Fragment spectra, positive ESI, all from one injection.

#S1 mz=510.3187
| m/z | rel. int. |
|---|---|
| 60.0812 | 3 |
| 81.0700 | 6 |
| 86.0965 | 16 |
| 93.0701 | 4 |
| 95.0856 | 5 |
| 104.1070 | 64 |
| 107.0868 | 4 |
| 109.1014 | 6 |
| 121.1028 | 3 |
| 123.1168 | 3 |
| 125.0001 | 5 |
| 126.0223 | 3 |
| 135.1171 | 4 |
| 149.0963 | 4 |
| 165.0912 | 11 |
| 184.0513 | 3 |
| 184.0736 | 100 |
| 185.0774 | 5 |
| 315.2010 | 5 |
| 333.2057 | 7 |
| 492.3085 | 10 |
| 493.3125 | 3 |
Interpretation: Tentatively the lipid LPC 16:1;O (C24H48NO8P, [M+H]+). Estimated probability 0.91. tR 258 s.
Fragment ions: 492.3085 = C24H47NO7P+ | 184.0736 = C5H15NO4P+ | 165.0912 = C10H13O2+ | 135.1171 = C10H15+ | 125.0001 = C2H6O4P+ | 109.1014 = C8H13+ | 104.1070 = C5H14NO+ | 95.0856 = C7H11+ | 86.0965 = C5H12N+ | 81.0700 = C6H9+

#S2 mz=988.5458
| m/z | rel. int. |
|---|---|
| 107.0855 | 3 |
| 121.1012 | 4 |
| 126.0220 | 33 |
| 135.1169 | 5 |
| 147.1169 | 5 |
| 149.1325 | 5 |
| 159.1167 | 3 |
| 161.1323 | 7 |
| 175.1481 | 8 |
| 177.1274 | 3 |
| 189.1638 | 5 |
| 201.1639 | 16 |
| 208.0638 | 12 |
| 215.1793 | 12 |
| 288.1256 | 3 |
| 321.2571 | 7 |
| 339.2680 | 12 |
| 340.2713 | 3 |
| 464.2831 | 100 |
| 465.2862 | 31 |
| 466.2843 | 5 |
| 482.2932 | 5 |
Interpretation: By mass alone: 161.1323 C12H17+, 149.1325 C11H17+, 135.1169 C10H15+. tR 248 s.

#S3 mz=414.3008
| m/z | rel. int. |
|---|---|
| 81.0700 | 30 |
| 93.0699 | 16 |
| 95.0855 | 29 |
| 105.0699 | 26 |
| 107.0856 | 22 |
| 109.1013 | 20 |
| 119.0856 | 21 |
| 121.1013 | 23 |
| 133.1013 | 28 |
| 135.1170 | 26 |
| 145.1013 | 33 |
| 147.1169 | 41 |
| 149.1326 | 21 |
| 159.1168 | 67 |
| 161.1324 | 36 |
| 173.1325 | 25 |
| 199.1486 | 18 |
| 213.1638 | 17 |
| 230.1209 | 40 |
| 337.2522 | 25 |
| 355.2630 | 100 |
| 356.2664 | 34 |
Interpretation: Tentatively Glycoursodeoxycholic acid, CC(CCC(=O)NCC(=O)O)C1CCC2C3C(O)CC4CC(O)CCC4(C)C3CCC12C or a related isomer (C26H43NO5, [M+H-2H2O]+). Likely class: Steroids and steroid derivatives. Estimated probability 0.69. tR 249 s.
Fragment ions: 355.2630 = C24H35O2+ | 337.2522 = C24H33O+ | 213.1638 = C16H21+ | 199.1486 = C15H19+ | 173.1325 = C13H17+ | 161.1324 = C12H17+ | 159.1168 = C12H15+ | 149.1326 = C11H17+ | 147.1169 = C11H15+ | 145.1013 = C11H13+ | 135.1170 = C10H15+ | 133.1013 = C10H13+ | 121.1013 = C9H13+ | 119.0856 = C9H11+ | 109.1013 = C8H13+ | 107.0856 = C8H11+ | 105.0699 = C8H9+ | 95.0855 = C7H11+ | 93.0699 = C7H9+ | 81.0700 = C6H9+
Chance of each structure: Glycoursodeoxycholic acid, CC(CCC(=O)NCC(=O)O)C1CCC2C3C(O)CC4CC(O)CCC4(C)C3CCC12C as [M+H-2H2O]+, p=0.20 | Glycohyodeoxycholic acid, CC(CCC(=O)NCC(=O)O)C1CCC2C3CC(O)C4CC(O)CCC4(C)C3CCC12C as [M+H-2H2O]+, p=0.08 | CC(CCC(=O)O)C1CCC2C3C(O)CC4CC(OC(=O)CN)CCC4(C)C3CCC12C as [M+H-2H2O]+, p=0.07 | CC(CCC(=O)NCC(=O)O)C1CCC2C3CC=C4CC(O)CCC4(C)C3CCC12C as [M+H-H2O]+, p=0.04 | none of these, p=0.61

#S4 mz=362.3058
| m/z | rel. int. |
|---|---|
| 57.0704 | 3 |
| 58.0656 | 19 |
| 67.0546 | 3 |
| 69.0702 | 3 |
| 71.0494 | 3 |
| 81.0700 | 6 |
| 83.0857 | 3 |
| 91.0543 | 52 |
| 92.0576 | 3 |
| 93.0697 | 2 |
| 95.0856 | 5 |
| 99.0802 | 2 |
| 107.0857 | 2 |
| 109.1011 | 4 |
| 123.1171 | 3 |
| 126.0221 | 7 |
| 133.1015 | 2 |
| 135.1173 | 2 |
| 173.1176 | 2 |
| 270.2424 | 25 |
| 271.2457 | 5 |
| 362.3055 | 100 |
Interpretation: Likely C[N+](C)(CCCCCCCCCCCCCC(=O)O)Cc1ccccc1 or a close isomer (C23H40NO2, [M]+). Likely class: Benzene and substituted derivatives. Estimated probability 0.72. tR 263 s.
Fragment ions: 362.3055 = C23H40NO2+ precursor | 270.2424 = C16H32NO2+ | 135.1173 = C10H15+ | 133.1015 = C10H13+ | 123.1171 = C9H15+ | 109.1011 = C8H13+ | 107.0857 = C8H11+ | 99.0802 = C6H11O+ | 95.0856 = C7H11+ | 93.0697 = C7H9+ | 91.0543 = C7H7+ | 83.0857 = C6H11+ | 81.0700 = C6H9+ | 71.0494 = C4H7O+ | 69.0702 = C5H9+ | 67.0546 = C5H7+ | 58.0656 = C3H8N+ | 57.0704 = C4H9+
Chance of each structure for C23H40NO2 [M]+: C[N+](C)(CCCCCCCCCCCCCC(=O)O)Cc1ccccc1, p=0.72 | none of these, p=0.28

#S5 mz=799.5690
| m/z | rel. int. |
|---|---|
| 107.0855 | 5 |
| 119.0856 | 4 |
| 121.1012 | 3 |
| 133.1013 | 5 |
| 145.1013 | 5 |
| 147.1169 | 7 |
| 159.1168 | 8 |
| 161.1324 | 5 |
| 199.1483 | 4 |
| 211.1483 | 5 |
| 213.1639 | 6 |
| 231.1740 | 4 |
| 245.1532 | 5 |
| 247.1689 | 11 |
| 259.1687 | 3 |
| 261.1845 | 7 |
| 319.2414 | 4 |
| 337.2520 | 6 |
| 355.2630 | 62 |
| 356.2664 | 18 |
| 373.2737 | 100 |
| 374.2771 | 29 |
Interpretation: Best ion formula, uncertain: C48H79O9+. This ion alone may not settle the call. Estimated probability 0.85. tR 261 s.
Fragment ions: 373.2737 = C24H37O3+ | 355.2630 = C24H35O2+ | 337.2520 = C24H33O+ | 261.1845 = C17H25O2+ | 247.1689 = C16H23O2+ | 245.1532 = C16H21O2+ | 213.1639 = C16H21+ | 211.1483 = C16H19+ | 199.1483 = C15H19+ | 161.1324 = C12H17+ | 159.1168 = C12H15+ | 147.1169 = C11H15+ | 145.1013 = C11H13+ | 133.1013 = C10H13+ | 107.0855 = C8H11+

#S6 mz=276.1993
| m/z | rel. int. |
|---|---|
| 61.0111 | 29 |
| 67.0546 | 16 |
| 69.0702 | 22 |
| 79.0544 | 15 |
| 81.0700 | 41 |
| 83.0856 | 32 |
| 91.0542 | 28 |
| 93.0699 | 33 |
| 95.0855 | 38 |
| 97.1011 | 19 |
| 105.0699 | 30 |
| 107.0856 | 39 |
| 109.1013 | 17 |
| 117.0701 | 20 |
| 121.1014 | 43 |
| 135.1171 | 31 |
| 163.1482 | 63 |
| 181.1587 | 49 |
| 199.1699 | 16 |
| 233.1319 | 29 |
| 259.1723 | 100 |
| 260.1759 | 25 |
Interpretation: Best ion formula, uncertain: C14H30NO2S+. This scan alone may not settle the call. Estimated probability 0.72. tR 253 s.
Fragment ions: 259.1723 = C14H27O2S+ | 199.1699 = C12H23O2+ | 181.1587 = C12H21O+ | 163.1482 = C12H19+ | 135.1171 = C10H15+ | 121.1014 = C9H13+ | 117.0701 = C9H9+ | 109.1013 = C8H13+ | 107.0856 = C8H11+ | 105.0699 = C8H9+ | 97.1011 = C7H13+ | 95.0855 = C7H11+ | 93.0699 = C7H9+ | 91.0542 = C7H7+ | 83.0856 = C6H11+ | 81.0700 = C6H9+ | 79.0544 = C6H7+ | 69.0702 = C5H9+ | 67.0546 = C5H7+ | 61.0111 = C2H5S+

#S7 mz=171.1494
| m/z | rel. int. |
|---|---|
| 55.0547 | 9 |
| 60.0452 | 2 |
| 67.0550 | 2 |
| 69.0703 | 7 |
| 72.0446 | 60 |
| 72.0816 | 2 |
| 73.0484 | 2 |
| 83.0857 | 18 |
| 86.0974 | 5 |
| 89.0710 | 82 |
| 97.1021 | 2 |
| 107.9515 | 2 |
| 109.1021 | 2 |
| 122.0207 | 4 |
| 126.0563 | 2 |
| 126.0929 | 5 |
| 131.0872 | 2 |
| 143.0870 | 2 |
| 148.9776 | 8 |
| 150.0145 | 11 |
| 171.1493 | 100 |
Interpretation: [M+H]+ of C9H18N2O; best candidate, uncertain: 3-Cyclohexyl-1,1-dimethylurea, CN(C)C(=O)NC1CCCCC1. Estimated probability 0.62. tR 257 s.
Fragment ions: 171.1493 = C9H19N2O+ precursor | 89.0710 = C3H9N2O+ | 86.0974 = C5H12N+ | 83.0857 = C6H11+ | 72.0446 = C3H6NO+ | 69.0703 = C5H9+ | 55.0547 = C4H7+
Chance of each structure for C9H18N2O [M+H]+: 3-Cyclohexyl-1,1-dimethylurea, CN(C)C(=O)NC1CCCCC1, p=0.62 | none of these, p=0.38

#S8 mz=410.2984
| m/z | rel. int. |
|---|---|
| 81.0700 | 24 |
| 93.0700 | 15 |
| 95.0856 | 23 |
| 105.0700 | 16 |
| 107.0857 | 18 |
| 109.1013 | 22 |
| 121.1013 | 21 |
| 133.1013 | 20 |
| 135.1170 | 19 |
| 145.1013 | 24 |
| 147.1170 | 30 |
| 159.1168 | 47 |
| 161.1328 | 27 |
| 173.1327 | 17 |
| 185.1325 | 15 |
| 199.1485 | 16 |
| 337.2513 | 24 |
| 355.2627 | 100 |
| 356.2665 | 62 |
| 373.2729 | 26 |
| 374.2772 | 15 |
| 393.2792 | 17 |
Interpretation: Likely Muricholic acid, CC(CCC(=O)O)C1CCC2C3C(O)C(O)C4CC(O)CCC4(C)C3CCC12C or a close isomer (C24H40O5, [M+H]+). Likely class: Steroids and steroid derivatives. What was isolated is the M+1 isotope of that ion. Estimated probability 0.86. tR 256 s.

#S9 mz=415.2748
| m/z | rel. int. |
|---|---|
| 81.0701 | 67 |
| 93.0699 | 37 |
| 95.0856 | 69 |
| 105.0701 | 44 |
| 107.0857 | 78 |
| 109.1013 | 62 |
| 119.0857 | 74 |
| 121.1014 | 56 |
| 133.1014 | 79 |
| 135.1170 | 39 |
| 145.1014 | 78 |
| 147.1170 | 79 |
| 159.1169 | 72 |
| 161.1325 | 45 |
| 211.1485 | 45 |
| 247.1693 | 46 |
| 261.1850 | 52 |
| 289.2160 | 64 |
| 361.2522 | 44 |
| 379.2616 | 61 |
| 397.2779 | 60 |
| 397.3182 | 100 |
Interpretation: By mass alone: 161.1325 C12H17+, 159.1169 C12H15+, 147.1170 C11H15+, 145.1014 C11H13+, 135.1170 C10H15+, 133.1014 C10H13+, 121.1014 C9H13+, 119.0857 C9H11+, 109.1013 C8H13+, 107.0857 C8H11+, 105.0701 C8H9+, 95.0856 C7H11+, 93.0699 C7H9+, 81.0701 C6H9+. tR 255 s.

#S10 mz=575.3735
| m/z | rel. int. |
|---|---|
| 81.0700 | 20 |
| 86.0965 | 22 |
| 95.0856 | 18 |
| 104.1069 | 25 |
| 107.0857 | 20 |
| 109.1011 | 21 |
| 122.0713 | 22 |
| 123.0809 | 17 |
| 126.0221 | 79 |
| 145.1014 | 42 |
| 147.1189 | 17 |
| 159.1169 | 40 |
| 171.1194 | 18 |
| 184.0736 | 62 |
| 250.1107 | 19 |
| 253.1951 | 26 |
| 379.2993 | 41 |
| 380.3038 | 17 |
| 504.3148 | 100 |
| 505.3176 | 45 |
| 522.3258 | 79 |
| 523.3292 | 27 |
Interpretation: By mass alone: 159.1169 C12H15+, 145.1014 C11H13+, 109.1011 C8H13+, 107.0857 C8H11+, 104.1069 C5H14NO+, 95.0856 C7H11+, 86.0965 C5H12N+, 81.0700 C6H9+. Possible markers: 104.1069 (choline). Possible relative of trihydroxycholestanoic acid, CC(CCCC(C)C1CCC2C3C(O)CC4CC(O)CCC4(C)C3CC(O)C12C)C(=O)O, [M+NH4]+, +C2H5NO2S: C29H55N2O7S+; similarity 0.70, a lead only. tR 254 s.

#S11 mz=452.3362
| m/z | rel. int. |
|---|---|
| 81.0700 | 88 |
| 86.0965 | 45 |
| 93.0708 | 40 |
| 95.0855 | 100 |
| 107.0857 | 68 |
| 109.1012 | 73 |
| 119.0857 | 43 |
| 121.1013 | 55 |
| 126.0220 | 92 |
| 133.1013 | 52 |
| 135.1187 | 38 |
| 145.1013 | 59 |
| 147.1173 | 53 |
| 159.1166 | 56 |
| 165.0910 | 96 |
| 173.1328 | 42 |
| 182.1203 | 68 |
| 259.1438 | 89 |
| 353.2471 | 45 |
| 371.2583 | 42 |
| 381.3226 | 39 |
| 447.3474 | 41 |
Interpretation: Best ion formula, uncertain: C26H46NO5+. Estimated probability 0.54. tR 246 s.
Fragment ions: 371.2583 = C24H35O3+ | 353.2471 = C24H33O2+ | 173.1328 = C13H17+ | 165.0910 = C10H13O2+ | 159.1166 = C12H15+ | 147.1173 = C11H15+ | 145.1013 = C11H13+ | 133.1013 = C10H13+ | 121.1013 = C9H13+ | 119.0857 = C9H11+ | 109.1012 = C8H13+ | 107.0857 = C8H11+ | 95.0855 = C7H11+ | 93.0708 = C7H9+ | 81.0700 = C6H9+

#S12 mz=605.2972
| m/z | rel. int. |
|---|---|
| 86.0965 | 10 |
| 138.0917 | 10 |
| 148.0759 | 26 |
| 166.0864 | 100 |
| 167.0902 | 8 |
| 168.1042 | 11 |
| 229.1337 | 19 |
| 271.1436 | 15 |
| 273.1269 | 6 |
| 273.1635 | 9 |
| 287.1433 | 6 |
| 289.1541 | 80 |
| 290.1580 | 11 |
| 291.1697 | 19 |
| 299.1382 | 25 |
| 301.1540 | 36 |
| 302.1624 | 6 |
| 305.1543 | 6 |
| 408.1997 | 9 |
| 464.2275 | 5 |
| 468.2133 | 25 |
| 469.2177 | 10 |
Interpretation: C33H41N4O7+; most likely C33H40N4O7 as [M+H]+. No structure assigned. Likely class: Tetrapyrroles and derivatives. Estimated probability 0.71. tR 255 s.
Fragment ions: 468.2133 = C25H30N3O6+ | 408.1997 = C21H30NO7+ | 305.1543 = C21H21O2+ | 301.1540 = C17H21N2O3+ | 299.1382 = C17H19N2O3+ | 291.1697 = C16H23N2O3+ | 289.1541 = C16H21N2O3+ | 287.1433 = C21H19O+ | 273.1635 = C21H21+ | 273.1269 = C20H17O+ | 271.1436 = C16H19N2O2+ | 229.1337 = C14H17N2O+ | 166.0864 = C9H12NO2+ | 148.0759 = C9H10NO+ | 138.0917 = C8H12NO+ | 86.0965 = C5H12N+

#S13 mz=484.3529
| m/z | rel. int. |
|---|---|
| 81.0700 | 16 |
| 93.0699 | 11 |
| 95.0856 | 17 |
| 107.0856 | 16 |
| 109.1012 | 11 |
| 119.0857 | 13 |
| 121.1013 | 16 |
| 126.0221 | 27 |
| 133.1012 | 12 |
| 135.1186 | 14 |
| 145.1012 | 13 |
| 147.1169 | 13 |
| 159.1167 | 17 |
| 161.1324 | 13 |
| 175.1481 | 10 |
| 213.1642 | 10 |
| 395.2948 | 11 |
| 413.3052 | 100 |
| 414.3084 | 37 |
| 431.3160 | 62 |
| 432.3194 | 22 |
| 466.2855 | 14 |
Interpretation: By mass alone: 161.1324 C12H17+, 159.1167 C12H15+, 147.1169 C11H15+, 145.1012 C11H13+, 133.1012 C10H13+, 121.1013 C9H13+, 119.0857 C9H11+, 109.1012 C8H13+, 107.0856 C8H11+, 95.0856 C7H11+, 93.0699 C7H9+, 81.0700 C6H9+. tR 265 s.

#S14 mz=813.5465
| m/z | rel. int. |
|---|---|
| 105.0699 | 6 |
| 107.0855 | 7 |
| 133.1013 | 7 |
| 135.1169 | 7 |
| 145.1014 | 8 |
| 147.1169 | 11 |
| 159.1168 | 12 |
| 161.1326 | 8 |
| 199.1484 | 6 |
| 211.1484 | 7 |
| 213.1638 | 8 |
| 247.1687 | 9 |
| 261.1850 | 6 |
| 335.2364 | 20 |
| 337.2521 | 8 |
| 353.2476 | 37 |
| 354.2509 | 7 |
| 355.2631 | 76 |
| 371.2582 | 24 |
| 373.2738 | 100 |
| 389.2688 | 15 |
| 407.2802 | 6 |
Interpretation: Best ion formula, uncertain: C48H77O10+. This scan alone may not settle the call. Estimated probability 0.88. tR 257 s.
Fragment ions: 407.2802 = C24H39O5+ | 389.2688 = C24H37O4+ | 373.2738 = C24H37O3+ | 371.2582 = C24H35O3+ | 355.2631 = C24H35O2+ | 353.2476 = C24H33O2+ | 337.2521 = C24H33O+ | 335.2364 = C24H31O+ | 261.1850 = C17H25O2+ | 247.1687 = C16H23O2+ | 213.1638 = C16H21+ | 211.1484 = C16H19+ | 199.1484 = C15H19+ | 161.1326 = C12H17+ | 159.1168 = C12H15+ | 147.1169 = C11H15+ | 145.1014 = C11H13+ | 135.1169 = C10H15+ | 133.1013 = C10H13+ | 107.0855 = C8H11+ | 105.0699 = C8H9+

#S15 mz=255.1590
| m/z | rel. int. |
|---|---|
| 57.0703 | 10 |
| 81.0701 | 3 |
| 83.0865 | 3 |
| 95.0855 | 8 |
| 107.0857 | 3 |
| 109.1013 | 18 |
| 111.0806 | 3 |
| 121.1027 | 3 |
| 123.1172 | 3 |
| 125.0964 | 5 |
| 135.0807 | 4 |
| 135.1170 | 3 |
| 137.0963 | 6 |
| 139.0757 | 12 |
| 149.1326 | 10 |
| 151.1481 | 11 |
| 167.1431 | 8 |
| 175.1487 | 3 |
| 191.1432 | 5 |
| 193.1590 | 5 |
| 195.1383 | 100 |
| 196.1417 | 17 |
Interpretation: C14H23O4+; most likely C14H22O4 as [M+H]+. No structure assigned. Estimated probability 0.90. tR 255 s.
Fragment ions: 195.1383 = C12H19O2+ | 193.1590 = C13H21O+ | 191.1432 = C13H19O+ | 167.1431 = C11H19O+ | 151.1481 = C11H19+ | 149.1326 = C11H17+ | 139.0757 = C8H11O2+ | 137.0963 = C9H13O+ | 125.0964 = C8H13O+ | 109.1013 = C8H13+ | 95.0855 = C7H11+ | 57.0703 = C4H9+

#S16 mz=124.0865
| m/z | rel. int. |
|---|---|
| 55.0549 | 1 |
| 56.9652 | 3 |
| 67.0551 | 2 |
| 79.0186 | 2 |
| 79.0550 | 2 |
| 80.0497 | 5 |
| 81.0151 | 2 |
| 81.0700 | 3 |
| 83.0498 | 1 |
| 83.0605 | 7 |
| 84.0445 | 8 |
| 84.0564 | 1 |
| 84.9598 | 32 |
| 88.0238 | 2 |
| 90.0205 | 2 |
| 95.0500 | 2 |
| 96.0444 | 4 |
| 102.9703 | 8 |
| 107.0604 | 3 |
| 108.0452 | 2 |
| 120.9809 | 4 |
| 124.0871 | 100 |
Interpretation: Best ion formula, uncertain: C6H10N3+. Possibly formed in the source. tR 262 s.

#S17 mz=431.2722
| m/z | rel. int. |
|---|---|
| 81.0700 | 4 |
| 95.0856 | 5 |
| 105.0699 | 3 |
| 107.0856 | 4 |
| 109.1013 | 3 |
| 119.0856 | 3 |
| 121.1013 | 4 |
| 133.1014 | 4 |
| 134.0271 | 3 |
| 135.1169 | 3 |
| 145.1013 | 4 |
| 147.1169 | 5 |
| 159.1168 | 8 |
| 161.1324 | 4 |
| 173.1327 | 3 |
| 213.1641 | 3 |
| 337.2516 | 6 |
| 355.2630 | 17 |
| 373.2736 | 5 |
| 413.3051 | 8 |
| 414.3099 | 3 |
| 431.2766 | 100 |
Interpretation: By mass alone: 173.1327 C13H17+, 161.1324 C12H17+, 159.1168 C12H15+, 147.1169 C11H15+, 145.1013 C11H13+, 135.1169 C10H15+, 133.1014 C10H13+, 121.1013 C9H13+, 119.0856 C9H11+, 109.1013 C8H13+, 107.0856 C8H11+, 105.0699 C8H9+, 95.0856 C7H11+, 81.0700 C6H9+. tR 247 s.

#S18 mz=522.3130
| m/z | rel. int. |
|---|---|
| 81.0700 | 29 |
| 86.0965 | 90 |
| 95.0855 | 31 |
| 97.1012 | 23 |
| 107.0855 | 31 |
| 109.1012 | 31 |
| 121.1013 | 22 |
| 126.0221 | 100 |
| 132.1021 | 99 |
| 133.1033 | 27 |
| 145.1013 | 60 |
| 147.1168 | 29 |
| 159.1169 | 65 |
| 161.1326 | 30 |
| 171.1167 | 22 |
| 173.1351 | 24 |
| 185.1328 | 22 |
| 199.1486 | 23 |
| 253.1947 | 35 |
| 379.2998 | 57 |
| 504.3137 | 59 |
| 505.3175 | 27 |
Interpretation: By mass alone: 171.1167 C13H15+, 161.1326 C12H17+, 159.1169 C12H15+, 147.1168 C11H15+, 145.1013 C11H13+, 121.1013 C9H13+, 109.1012 C8H13+, 107.0855 C8H11+, 97.1012 C7H13+, 95.0855 C7H11+, 86.0965 C5H12N+, 81.0700 C6H9+. tR 254 s.

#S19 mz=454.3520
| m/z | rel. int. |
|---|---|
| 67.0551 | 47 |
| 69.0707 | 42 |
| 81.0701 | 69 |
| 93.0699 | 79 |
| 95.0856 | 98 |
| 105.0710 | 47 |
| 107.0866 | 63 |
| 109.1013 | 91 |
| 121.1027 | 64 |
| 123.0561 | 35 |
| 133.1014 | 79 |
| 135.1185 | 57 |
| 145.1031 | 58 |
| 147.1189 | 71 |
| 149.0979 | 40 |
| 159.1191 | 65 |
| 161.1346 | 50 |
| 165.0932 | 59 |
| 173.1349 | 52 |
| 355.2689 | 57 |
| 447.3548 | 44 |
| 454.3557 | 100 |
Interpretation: Composition C26H48NO5+; not identified further. This scan alone may not settle the call. tR 259 s.

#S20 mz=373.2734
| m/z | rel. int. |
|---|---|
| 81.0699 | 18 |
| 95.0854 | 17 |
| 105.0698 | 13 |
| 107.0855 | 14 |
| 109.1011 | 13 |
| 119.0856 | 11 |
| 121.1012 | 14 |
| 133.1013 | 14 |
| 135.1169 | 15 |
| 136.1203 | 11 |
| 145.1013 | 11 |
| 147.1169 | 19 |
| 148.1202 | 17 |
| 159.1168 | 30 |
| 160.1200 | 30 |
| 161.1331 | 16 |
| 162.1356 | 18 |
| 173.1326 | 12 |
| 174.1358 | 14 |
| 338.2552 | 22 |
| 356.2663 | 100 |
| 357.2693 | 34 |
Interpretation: Best ion formula, uncertain: C24H37O3+. Much of the strong signal is not assigned to this ion. tR 250 s.

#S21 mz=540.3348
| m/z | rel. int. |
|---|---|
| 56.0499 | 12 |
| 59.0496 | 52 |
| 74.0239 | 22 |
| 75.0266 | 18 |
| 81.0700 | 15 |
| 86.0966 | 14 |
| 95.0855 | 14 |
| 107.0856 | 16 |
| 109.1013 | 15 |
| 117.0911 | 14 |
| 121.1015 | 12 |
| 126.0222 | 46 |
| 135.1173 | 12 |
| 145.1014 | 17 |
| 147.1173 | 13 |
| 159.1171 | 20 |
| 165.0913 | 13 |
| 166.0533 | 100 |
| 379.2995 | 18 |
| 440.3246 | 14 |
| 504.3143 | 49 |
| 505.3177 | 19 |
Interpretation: Best ion formula, uncertain: C29H50NO6S+. Estimated probability 0.54. tR 256 s.
Fragment ions: 504.3143 = C29H46NO4S+ | 379.2995 = C27H39O+ | 166.0533 = C5H12NO3S+ | 165.0913 = C10H13O2+ | 159.1171 = C12H15+ | 147.1173 = C11H15+ | 145.1014 = C11H13+ | 135.1173 = C10H15+ | 126.0222 = C2H8NO3S+ | 121.1015 = C9H13+ | 117.0911 = C6H13O2+ | 109.1013 = C8H13+ | 107.0856 = C8H11+ | 95.0855 = C7H11+ | 86.0966 = C5H12N+ | 81.0700 = C6H9+ | 75.0266 = C3H7S+ | 74.0239 = C2H4NO2+ | 59.0496 = C3H7O+ | 56.0499 = C3H6N+

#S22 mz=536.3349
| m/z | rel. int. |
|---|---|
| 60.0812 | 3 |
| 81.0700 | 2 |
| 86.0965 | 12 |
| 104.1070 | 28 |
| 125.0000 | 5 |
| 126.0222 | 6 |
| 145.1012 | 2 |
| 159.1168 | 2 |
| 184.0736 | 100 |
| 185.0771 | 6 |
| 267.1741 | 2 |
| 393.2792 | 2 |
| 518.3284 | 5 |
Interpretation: Tentatively the lipid LPC 18:2;O (C26H50NO8P, [M+H]+). Estimated probability 0.92. tR 258 s.
Fragment ions: 184.0736 = C5H15NO4P+ | 125.0000 = C2H6O4P+ | 104.1070 = C5H14NO+ | 86.0965 = C5H12N+

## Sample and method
Species: Mus musculus
Instrument: Q-Exactive
Study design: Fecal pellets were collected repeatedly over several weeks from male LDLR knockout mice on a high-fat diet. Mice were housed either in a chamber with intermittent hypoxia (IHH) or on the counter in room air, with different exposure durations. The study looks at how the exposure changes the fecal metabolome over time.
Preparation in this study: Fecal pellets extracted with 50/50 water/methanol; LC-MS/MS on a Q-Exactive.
Material: feces
Cage: 6
Time: collection 13
Setting: In chamber
Dose: 6 weeks
Genotype: LDLR knockout
Medium: high-fat diet
Latitude and longitude as deposited: 32.84 N, 117.26 W
Extract: 50/50 water/methanol
Treatment: intermittent hypoxia (IHH)
Title: Mouse Fecal Metabolites
